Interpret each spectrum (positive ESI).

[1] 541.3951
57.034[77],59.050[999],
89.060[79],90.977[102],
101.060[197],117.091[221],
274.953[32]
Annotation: [M+H]+ of C27H56O10; probably PPG (9), CC(O)COC(C)COC(C)COC(C)COC(C)COC(C)COC(C)COC(C)COC(C)CO or a near isomer. Likely class: Organooxygen compounds. Observed at 58.2 min.
Ranked candidates for C27H56O10 [M+H]+: PPG (9), CC(O)COC(C)COC(C)COC(C)COC(C)COC(C)COC(C)COC(C)COC(C)CO, p=0.36; something else, p=0.64
Fragment ions: m/z 57.034 C3H5O+; m/z 59.050 C3H7O+; m/z 89.060 C4H9O2+; m/z 101.060 C5H9O2+; m/z 117.091 C6H13O2+

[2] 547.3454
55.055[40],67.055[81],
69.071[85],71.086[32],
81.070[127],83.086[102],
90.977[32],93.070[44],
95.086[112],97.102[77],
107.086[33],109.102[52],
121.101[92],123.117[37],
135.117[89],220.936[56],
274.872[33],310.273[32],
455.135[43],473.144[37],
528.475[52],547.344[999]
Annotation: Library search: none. No confident formula. Small ions: 135.117 C10H15+, 123.117 C9H15+, 121.101 C9H13+, 109.102 C8H13+, 107.086 C8H11+, 97.102 C7H13+, 95.086 C7H11+, 93.070 C7H9+, 83.086 C6H11+, 81.070 C6H9+, 71.086 C5H11+, 69.071 C5H9+, 67.055 C5H7+, 55.055 C4H7+. Observed at 58.3 min.

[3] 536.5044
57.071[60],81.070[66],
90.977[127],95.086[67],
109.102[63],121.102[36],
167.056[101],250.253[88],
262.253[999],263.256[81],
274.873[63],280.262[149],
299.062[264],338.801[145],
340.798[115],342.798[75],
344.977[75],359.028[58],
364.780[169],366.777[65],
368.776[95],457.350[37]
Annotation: C34H66NO3+; most likely C34H65NO3 as [M+H]+. No structure assigned. Observed at 58.3 min.

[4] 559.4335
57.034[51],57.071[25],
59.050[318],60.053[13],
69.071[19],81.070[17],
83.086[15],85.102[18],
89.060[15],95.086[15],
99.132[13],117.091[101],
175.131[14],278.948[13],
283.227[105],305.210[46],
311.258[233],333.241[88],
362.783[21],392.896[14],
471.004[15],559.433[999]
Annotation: C33H60NaO5+; most likely C33H60O5 as [M+Na]+. No structure assigned. Observed at 58.3 min.
Fragment ions: m/z 57.034 C3H5O+; m/z 57.071 C4H9+; m/z 59.050 C3H7O+; m/z 69.071 C5H9+; m/z 81.070 C6H9+; m/z 83.086 C6H11+; m/z 85.102 C6H13+; m/z 95.086 C7H11+; m/z 117.091 C6H13O2+; m/z 283.227 C17H31O3+; m/z 305.210 C17H30NaO3+; m/z 311.258 C19H35O3+; m/z 333.241 C19H34NaO3+; m/z 559.433 precursor

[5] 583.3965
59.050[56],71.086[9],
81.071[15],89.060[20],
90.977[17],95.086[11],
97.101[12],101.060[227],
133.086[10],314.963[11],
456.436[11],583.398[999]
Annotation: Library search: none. Candidate ion formulas, none certain: C29H60O9P+, score 0.70; C34H56NaO6+, score 0.19. The first would be C29H59O9P as [M+H]+. If C29H60O9P+: main product ions: 133.086 C6H13O3+, 101.060 C5H9O2+, 97.101 C7H13+, 95.086 C7H11+, 89.060 C4H9O2+, 81.071 C6H9+, 59.050 C3H7O+. Observed at 58.3 min.

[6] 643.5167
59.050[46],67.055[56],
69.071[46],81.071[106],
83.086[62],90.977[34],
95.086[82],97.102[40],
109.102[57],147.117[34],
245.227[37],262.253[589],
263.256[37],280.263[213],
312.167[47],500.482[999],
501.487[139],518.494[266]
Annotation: [M+H]+ of C36H71N2O5P; a weak lead is CCCCCCCCCC=CCCC=CC(O)C(COP(=O)(O)CCN)NC(=O)CCCCCCCCCCCCCCC or something close to it. Likely class: Sphingolipids. Observed at 58.3 min.
Ranked candidates for C36H71N2O5P [M+H]+: CCCCCCCCCC=CCCC=CC(O)C(COP(=O)(O)CCN)NC(=O)CCCCCCCCCCCCCCC, p=0.28; something else, p=0.72
Fragment ions: m/z 59.050 C3H7O+; m/z 67.055 C5H7+; m/z 69.071 C5H9+; m/z 81.071 C6H9+; m/z 83.086 C6H11+; m/z 95.086 C7H11+; m/z 97.102 C7H13+; m/z 109.102 C8H13+; m/z 262.253 C18H32N+; m/z 500.482 C34H62NO+ (loss of C2H10NO4P); m/z 518.494 C34H64NO2+ (loss of C2H8NO3P)

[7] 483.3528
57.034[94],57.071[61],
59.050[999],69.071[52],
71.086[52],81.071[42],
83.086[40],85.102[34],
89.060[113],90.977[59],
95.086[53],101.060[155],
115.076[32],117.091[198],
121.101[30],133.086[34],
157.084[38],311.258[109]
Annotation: [M+H]+ of C24H50O9; probably PPG (8), CC(O)COC(C)COC(C)COC(C)COC(C)COC(C)COC(C)COC(C)CO or a near isomer. Likely class: Organooxygen compounds. Observed at 58.3 min.
Ranked candidates for C24H50O9 [M+H]+: PPG (8), CC(O)COC(C)COC(C)COC(C)COC(C)COC(C)COC(C)COC(C)CO, p=0.12; CC(O)COC(C)COC(C)COC(C)COCC(C)OCC(C)OCC(C)OCC(C)O, p=0.08; something else, p=0.80
Fragment ions: m/z 57.034 C3H5O+; m/z 57.071 C4H9+; m/z 59.050 C3H7O+; m/z 69.071 C5H9+; m/z 71.086 C5H11+; m/z 81.071 C6H9+; m/z 83.086 C6H11+; m/z 89.060 C4H9O2+; m/z 95.086 C7H11+; m/z 101.060 C5H9O2+; m/z 117.091 C6H13O2+

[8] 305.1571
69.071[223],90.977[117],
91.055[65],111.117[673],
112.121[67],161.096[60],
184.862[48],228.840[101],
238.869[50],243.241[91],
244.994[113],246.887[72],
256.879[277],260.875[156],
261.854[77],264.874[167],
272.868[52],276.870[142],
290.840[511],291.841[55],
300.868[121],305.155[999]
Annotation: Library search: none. No confident formula. Small ions: 111.117 C8H15+, 91.055 C7H7+, 69.071 C5H9+. Observed at 58.3 min.

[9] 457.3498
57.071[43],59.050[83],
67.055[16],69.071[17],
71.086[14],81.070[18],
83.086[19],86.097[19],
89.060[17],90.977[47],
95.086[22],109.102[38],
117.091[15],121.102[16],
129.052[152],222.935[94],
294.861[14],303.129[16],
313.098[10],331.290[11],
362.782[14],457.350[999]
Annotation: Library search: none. No confident formula. Small ions: 121.102 C9H13+, 117.091 C6H13O2+, 109.102 C8H13+, 95.086 C7H11+, 89.060 C4H9O2+, 86.097 C5H12N+, 83.086 C6H11+, 81.070 C6H9+, 71.086 C5H11+, 69.071 C5H9+, 67.055 C5H7+. Observed at 58.3 min.

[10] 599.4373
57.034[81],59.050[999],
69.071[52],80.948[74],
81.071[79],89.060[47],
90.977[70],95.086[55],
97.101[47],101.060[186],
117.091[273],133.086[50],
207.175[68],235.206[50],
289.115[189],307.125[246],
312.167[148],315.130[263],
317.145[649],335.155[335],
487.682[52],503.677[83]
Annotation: [M+H]+ of C30H62O11; best candidate, uncertain: PPG (10), CC(O)COC(C)COC(C)COC(C)COC(C)COC(C)COC(C)COC(C)COC(C)COC(C)CO. Likely class: Organooxygen compounds. Observed at 58.4 min.
Ranked candidates for C30H62O11 [M+H]+: PPG (10), CC(O)COC(C)COC(C)COC(C)COC(C)COC(C)COC(C)COC(C)COC(C)COC(C)CO, p=0.59; CC(O)COC(C)COC(C)COC(C)COC(C)COCC(C)OCC(C)OCC(C)OCC(C)OCC(C)O, p=0.03; something else, p=0.38
Fragment ions: m/z 57.034 C3H5O+; m/z 59.050 C3H7O+; m/z 69.071 C5H9+; m/z 81.071 C6H9+; m/z 89.060 C4H9O2+; m/z 95.086 C7H11+; m/z 97.101 C7H13+; m/z 101.060 C5H9O2+; m/z 117.091 C6H13O2+; m/z 133.086 C6H13O3+; m/z 207.175 C14H23O+; m/z 235.206 C16H27O+; m/z 315.130 C11H23O10+; m/z 317.145 C11H25O10+

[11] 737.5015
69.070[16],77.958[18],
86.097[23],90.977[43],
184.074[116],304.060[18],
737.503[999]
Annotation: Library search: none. No confident formula. Small ions: 86.097 C5H12N+, 69.070 C5H9+. Observed at 58.4 min.

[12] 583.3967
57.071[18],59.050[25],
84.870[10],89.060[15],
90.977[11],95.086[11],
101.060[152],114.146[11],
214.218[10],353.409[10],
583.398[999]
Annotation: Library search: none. No confident formula. Small ions: 101.060 C5H9O2+, 95.086 C7H11+, 89.060 C4H9O2+. Observed at 58.4 min.

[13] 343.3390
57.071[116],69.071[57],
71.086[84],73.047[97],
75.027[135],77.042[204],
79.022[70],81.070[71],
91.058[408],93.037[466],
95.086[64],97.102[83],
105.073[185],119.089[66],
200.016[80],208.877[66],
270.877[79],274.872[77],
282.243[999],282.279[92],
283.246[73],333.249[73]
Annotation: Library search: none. No confident formula. Small ions: 97.102 C7H13+, 95.086 C7H11+, 81.070 C6H9+, 71.086 C5H11+, 69.071 C5H9+. Observed at 58.4 min.

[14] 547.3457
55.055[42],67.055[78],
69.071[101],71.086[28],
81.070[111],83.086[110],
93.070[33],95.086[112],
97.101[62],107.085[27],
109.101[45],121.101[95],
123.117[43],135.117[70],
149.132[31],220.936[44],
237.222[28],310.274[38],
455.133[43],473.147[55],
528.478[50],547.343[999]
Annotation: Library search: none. No confident formula. Small ions: 135.117 C10H15+, 123.117 C9H15+, 121.101 C9H13+, 109.101 C8H13+, 107.085 C8H11+, 97.101 C7H13+, 95.086 C7H11+, 93.070 C7H9+, 83.086 C6H11+, 81.070 C6H9+, 71.086 C5H11+, 69.071 C5H9+, 67.055 C5H7+, 55.055 C4H7+. Observed at 58.4 min.

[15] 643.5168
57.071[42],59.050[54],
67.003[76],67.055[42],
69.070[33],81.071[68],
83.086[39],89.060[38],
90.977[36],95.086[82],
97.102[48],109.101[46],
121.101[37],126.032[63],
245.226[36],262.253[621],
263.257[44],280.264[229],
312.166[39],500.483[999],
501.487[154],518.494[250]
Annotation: [M+H]+ of C36H71N2O5P; a weak lead is CCCCCCCCCC=CCCC=CC(O)C(COP(=O)(O)CCN)NC(=O)CCCCCCCCCCCCCCC or something close to it. Likely class: Sphingolipids. Observed at 58.4 min.
Ranked candidates for C36H71N2O5P [M+H]+: CCCCCCCCCC=CCCC=CC(O)C(COP(=O)(O)CCN)NC(=O)CCCCCCCCCCCCCCC, p=0.28; something else, p=0.72
Fragment ions: m/z 57.071 C4H9+; m/z 59.050 C3H7O+; m/z 67.055 C5H7+; m/z 81.071 C6H9+; m/z 95.086 C7H11+; m/z 97.102 C7H13+; m/z 109.101 C8H13+; m/z 126.032 C2H9NO3P+; m/z 262.253 C18H32N+; m/z 280.264 C18H34NO+; m/z 500.483 C34H62NO+ (loss of C2H10NO4P); m/z 518.494 C34H64NO2+ (loss of C2H8NO3P)

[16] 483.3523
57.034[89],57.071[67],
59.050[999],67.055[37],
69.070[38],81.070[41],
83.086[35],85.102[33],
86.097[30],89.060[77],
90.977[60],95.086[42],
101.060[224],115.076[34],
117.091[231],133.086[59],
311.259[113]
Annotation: [M+H]+ of C24H50O9; probably PPG (8), CC(O)COC(C)COC(C)COC(C)COC(C)COC(C)COC(C)COC(C)CO or a near isomer. Likely class: Organooxygen compounds. Observed at 58.4 min.
Ranked candidates for C24H50O9 [M+H]+: PPG (8), CC(O)COC(C)COC(C)COC(C)COC(C)COC(C)COC(C)COC(C)CO, p=0.21; CC(O)COC(C)COC(C)COC(C)COCC(C)OCC(C)OCC(C)OCC(C)O, p=0.13; something else, p=0.66
Fragment ions: m/z 57.034 C3H5O+; m/z 57.071 C4H9+; m/z 59.050 C3H7O+; m/z 81.070 C6H9+; m/z 89.060 C4H9O2+; m/z 95.086 C7H11+; m/z 101.060 C5H9O2+; m/z 117.091 C6H13O2+; m/z 133.086 C6H13O3+

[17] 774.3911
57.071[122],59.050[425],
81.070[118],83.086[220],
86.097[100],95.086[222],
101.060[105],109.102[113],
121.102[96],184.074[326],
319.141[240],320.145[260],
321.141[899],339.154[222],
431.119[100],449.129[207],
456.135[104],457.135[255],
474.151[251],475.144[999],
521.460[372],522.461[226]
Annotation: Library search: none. No confident formula. Small ions: 121.102 C9H13+, 109.102 C8H13+, 101.060 C5H9O2+, 95.086 C7H11+, 86.097 C5H12N+, 83.086 C6H11+, 81.070 C6H9+, 59.050 C3H7O+. Observed at 58.4 min.

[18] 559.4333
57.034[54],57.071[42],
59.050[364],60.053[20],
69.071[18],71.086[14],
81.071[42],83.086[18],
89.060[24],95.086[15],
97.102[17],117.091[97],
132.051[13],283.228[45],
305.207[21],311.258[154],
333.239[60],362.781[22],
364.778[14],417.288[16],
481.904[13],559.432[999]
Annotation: Tentative composition C33H60NaO5+. Observed at 58.5 min.
Fragment ions: m/z 57.034 C3H5O+; m/z 57.071 C4H9+; m/z 59.050 C3H7O+; m/z 69.071 C5H9+; m/z 81.071 C6H9+; m/z 83.086 C6H11+; m/z 95.086 C7H11+; m/z 97.102 C7H13+; m/z 117.091 C6H13O2+; m/z 283.228 C17H31O3+; m/z 311.258 C19H35O3+; m/z 559.432 precursor

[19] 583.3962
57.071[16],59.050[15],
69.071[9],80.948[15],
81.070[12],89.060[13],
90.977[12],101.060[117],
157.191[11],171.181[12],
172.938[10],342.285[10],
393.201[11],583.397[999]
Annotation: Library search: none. No confident formula. Small ions: 101.060 C5H9O2+, 89.060 C4H9O2+, 81.070 C6H9+, 69.071 C5H9+, 59.050 C3H7O+, 57.071 C4H9+. Observed at 58.5 min.

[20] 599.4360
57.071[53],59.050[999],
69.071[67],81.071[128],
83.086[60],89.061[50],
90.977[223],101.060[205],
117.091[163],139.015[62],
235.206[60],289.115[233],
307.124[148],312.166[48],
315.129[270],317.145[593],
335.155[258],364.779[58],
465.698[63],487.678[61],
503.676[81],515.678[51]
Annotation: [M+H]+ of C30H62O11; best candidate, uncertain: PPG (10), CC(O)COC(C)COC(C)COC(C)COC(C)COC(C)COC(C)COC(C)COC(C)COC(C)CO. Likely class: Organooxygen compounds. Observed at 58.5 min.
Ranked candidates for C30H62O11 [M+H]+: PPG (10), CC(O)COC(C)COC(C)COC(C)COC(C)COC(C)COC(C)COC(C)COC(C)COC(C)CO, p=0.60; CC(O)COC(C)COC(C)COC(C)COC(C)COCC(C)OCC(C)OCC(C)OCC(C)OCC(C)O, p=0.03; something else, p=0.37
Fragment ions: m/z 57.071 C4H9+; m/z 59.050 C3H7O+; m/z 69.071 C5H9+; m/z 81.071 C6H9+; m/z 83.086 C6H11+; m/z 89.061 C4H9O2+; m/z 101.060 C5H9O2+; m/z 117.091 C6H13O2+; m/z 235.206 C16H27O+; m/z 289.115 C9H21O10+; m/z 315.129 C11H23O10+; m/z 317.145 C11H25O10+

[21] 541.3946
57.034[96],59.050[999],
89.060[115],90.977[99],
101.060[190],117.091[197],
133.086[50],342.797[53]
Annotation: [M+H]+ of C27H56O10; probably PPG (9), CC(O)COC(C)COC(C)COC(C)COC(C)COC(C)COC(C)COC(C)COC(C)CO or a near isomer. Likely class: Organooxygen compounds. Observed at 58.5 min.
Ranked candidates for C27H56O10 [M+H]+: PPG (9), CC(O)COC(C)COC(C)COC(C)COC(C)COC(C)COC(C)COC(C)COC(C)CO, p=0.36; something else, p=0.64
Fragment ions: m/z 57.034 C3H5O+; m/z 59.050 C3H7O+; m/z 89.060 C4H9O2+; m/z 101.060 C5H9O2+; m/z 117.091 C6H13O2+; m/z 133.086 C6H13O3+

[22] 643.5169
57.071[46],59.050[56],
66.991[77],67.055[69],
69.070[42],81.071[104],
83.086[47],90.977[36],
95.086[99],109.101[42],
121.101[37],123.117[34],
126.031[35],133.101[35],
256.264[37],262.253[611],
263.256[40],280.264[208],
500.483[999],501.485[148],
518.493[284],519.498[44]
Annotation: [M+H]+ of C36H71N2O5P; a weak lead is CCCCCCCCCC=CCCC=CC(O)C(COP(=O)(O)CCN)NC(=O)CCCCCCCCCCCCCCC or something close to it. Likely class: Sphingolipids. Observed at 58.5 min.
Ranked candidates for C36H71N2O5P [M+H]+: CCCCCCCCCC=CCCC=CC(O)C(COP(=O)(O)CCN)NC(=O)CCCCCCCCCCCCCCC, p=0.28; something else, p=0.72
Fragment ions: m/z 57.071 C4H9+; m/z 59.050 C3H7O+; m/z 67.055 C5H7+; m/z 69.070 C5H9+; m/z 81.071 C6H9+; m/z 83.086 C6H11+; m/z 95.086 C7H11+; m/z 109.101 C8H13+; m/z 262.253 C18H32N+; m/z 280.264 C18H34NO+; m/z 500.483 C34H62NO+ (loss of C2H10NO4P); m/z 518.493 C34H64NO2+ (loss of C2H8NO3P)

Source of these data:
Organism or sample type: Bathymodiolus azoricus
Acquired on: Q Exactive
Preparation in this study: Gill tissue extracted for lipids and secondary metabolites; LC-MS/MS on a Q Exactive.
Material: gill tissue
Study: Bathymodiolus comp
